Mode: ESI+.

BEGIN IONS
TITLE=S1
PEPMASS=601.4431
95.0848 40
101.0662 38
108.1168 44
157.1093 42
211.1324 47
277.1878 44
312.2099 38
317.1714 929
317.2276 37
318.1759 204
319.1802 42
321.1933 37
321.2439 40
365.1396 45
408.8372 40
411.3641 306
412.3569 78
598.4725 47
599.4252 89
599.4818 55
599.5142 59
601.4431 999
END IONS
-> Best ion formula, uncertain: C37H61O6+. A better scan would help confirm this. RT 553 s.

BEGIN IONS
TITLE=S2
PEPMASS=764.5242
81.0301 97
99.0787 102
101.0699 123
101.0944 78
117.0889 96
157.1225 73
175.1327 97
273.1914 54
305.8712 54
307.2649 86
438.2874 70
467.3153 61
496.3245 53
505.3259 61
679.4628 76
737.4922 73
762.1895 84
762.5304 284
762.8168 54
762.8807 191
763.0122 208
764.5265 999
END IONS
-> Best ion formula, uncertain: C43H75NO8P+. A better scan would help confirm this. RT 555 s.

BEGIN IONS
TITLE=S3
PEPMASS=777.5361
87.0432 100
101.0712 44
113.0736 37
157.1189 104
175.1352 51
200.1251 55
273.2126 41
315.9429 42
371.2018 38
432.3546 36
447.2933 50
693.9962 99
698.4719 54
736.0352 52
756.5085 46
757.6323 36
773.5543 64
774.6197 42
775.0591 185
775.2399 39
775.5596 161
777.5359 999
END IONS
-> Small ions: 101.0712 C4H9N2O+, 87.0432 C4H7O2+. RT 556 s.

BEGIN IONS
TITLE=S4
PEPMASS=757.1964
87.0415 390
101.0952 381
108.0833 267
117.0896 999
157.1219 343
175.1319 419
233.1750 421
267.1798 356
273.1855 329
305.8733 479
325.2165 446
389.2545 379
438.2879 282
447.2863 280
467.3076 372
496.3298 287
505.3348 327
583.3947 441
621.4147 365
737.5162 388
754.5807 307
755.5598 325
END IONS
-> Unknown. RT 557 s.

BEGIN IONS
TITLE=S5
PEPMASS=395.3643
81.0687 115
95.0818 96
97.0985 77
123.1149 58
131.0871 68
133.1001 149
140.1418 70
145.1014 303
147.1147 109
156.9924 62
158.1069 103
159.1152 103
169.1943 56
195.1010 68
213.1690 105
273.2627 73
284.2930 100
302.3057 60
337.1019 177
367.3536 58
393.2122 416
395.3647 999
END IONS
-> Best ion formula, uncertain: C29H47+. A better scan would help confirm this. RT 558 s.

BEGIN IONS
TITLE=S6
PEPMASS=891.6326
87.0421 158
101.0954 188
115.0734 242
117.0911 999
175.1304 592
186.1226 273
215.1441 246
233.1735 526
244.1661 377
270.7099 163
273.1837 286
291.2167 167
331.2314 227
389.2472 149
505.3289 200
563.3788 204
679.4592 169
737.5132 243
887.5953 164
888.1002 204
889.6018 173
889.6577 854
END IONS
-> Small ions: 117.0911 C6H13O2+. RT 558 s.

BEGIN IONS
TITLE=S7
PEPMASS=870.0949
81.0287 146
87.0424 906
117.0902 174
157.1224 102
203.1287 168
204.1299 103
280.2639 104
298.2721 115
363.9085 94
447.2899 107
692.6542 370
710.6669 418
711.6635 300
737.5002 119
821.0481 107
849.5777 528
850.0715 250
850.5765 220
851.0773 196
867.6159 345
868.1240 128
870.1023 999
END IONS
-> Small ions: 157.1224 C9H17O2+. RT 563 s.

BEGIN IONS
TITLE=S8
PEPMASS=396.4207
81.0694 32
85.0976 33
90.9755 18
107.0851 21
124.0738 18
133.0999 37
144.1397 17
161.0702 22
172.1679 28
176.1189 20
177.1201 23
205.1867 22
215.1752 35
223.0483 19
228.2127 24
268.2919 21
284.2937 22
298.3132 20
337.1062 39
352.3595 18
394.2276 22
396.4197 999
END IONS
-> Best ion formula, uncertain: C26H54NO+. A better scan would help confirm this. RT 563 s.

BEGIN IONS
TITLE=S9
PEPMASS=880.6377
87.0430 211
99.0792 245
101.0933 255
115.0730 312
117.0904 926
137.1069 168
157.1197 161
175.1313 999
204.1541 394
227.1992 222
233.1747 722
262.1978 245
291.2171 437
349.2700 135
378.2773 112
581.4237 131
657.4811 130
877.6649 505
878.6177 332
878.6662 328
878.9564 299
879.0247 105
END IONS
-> Small ions: 137.1069 C8H13N2+, 87.0430 C4H7O2+. RT 563 s.

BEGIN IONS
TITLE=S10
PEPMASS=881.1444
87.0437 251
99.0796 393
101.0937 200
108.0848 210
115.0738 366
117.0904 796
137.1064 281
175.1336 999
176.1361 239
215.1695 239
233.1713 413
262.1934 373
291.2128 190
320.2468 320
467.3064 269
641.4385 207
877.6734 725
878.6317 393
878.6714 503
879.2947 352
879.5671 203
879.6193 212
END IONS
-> Small ions: 137.1064 C8H13N2+, 87.0437 C4H7O2+. RT 564 s.

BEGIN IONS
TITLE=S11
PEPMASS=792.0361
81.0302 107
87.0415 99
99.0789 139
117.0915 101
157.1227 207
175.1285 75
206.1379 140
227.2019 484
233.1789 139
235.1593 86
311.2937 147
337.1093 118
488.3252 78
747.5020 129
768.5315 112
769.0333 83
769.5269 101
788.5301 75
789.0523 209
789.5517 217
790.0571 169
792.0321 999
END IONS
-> Small ions: 157.1227 C9H17O2+, 117.0915 C6H13O2+. RT 567 s.

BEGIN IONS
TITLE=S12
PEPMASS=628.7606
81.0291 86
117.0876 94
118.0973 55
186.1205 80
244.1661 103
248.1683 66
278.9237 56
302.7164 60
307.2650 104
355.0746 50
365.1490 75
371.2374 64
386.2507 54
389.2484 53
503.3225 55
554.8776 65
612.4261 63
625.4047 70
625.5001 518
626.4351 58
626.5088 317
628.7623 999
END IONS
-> Reads as inorganic or metal-containing ion. A better scan would help confirm this. RT 569 s.

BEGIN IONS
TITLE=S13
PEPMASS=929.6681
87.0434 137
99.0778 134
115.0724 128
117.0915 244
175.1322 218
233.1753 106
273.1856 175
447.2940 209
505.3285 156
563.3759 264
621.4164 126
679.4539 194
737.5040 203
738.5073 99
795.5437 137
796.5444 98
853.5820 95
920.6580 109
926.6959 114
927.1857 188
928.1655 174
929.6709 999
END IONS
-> Small ions: 117.0915 C6H13O2+, 87.0434 C4H7O2+. RT 574 s.

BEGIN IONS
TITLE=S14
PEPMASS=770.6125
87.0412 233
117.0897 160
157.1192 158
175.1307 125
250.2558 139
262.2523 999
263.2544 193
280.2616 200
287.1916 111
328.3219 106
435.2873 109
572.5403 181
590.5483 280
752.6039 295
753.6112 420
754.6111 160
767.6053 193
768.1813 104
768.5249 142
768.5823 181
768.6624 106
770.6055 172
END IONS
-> Likely formula C44H83NO9 ([M+H]+, ion C44H84NO9+). A better scan would help confirm this. RT 576 s.
Assigned peaks: 262.2523 = C18H32N+ | 280.2616 = C18H34NO+ | 328.3219 = C20H42NO2+ | 572.5403 = C38H70NO2+ | 590.5483 = C38H72NO3+ | 752.6039 = C44H82NO8+ | 753.6112 = C44H83NO8+• | 770.6055 = C44H84NO9+ (precursor)

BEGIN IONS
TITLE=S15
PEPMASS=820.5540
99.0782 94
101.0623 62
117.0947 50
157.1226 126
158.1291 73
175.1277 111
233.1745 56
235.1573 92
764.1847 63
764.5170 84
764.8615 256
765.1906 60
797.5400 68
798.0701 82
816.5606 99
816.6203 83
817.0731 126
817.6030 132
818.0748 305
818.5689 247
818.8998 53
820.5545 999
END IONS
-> Small ions: 157.1226 C9H17O2+. RT 576 s.

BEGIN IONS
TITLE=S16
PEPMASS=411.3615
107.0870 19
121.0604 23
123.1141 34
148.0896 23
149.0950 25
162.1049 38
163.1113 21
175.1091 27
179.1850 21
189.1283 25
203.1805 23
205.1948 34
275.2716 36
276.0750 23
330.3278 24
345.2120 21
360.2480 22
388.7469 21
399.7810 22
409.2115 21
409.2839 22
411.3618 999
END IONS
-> The ion is C29H47O+. A better scan would help confirm this. RT 579 s.

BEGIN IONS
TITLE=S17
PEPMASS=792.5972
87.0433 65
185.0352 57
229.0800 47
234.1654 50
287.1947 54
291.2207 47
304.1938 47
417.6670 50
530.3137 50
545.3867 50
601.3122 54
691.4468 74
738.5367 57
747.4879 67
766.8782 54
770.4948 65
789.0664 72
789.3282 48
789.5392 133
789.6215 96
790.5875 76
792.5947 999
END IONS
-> Best ion formula, uncertain: C44H83NNaO9+. Another ion of the same compound would help confirm this. RT 581 s.

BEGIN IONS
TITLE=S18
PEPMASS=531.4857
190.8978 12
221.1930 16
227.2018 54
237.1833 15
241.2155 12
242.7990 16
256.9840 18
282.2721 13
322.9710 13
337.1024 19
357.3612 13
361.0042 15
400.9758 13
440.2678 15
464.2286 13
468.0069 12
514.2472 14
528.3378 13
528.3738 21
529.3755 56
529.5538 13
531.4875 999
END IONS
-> Best ion formula, uncertain: C32H64N2NaO2+. Another ion of the same compound would help confirm this. RT 582 s.

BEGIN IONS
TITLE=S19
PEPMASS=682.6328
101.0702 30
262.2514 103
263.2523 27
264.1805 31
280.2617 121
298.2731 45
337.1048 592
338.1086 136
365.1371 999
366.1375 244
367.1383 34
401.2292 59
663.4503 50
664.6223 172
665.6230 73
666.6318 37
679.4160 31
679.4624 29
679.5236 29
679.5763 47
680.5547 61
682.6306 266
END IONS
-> The ion is C42H84NO5+. RT 584 s.

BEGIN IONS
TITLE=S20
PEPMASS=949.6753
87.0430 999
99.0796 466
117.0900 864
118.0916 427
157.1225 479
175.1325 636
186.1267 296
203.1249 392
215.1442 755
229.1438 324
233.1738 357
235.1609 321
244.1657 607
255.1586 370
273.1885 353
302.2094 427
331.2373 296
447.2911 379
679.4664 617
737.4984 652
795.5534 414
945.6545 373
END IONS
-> Small ions: 157.1225 C9H17O2+, 87.0430 C4H7O2+. RT 590 s.

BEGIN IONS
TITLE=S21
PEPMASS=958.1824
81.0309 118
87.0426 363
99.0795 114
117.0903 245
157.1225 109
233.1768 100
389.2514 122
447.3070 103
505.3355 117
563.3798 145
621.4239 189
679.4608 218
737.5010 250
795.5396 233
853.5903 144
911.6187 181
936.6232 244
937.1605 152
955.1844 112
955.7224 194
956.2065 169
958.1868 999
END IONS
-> Small ions: 157.1225 C9H17O2+. RT 590 s.

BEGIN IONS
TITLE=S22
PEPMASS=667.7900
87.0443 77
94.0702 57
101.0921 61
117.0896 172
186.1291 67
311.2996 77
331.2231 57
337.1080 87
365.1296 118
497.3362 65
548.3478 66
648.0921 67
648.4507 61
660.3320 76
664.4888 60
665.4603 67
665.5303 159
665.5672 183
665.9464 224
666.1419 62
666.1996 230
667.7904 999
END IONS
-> Reads as inorganic or metal-containing ion. A better scan would help confirm this. RT 594 s.

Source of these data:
Sample origin: Homo sapiens
Acquired on: maXis
Preparation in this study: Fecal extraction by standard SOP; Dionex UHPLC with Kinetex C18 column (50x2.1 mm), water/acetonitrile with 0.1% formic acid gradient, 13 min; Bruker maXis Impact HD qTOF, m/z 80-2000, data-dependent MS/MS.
Sample: material: feces
Project: Danone fermentation study
Accession: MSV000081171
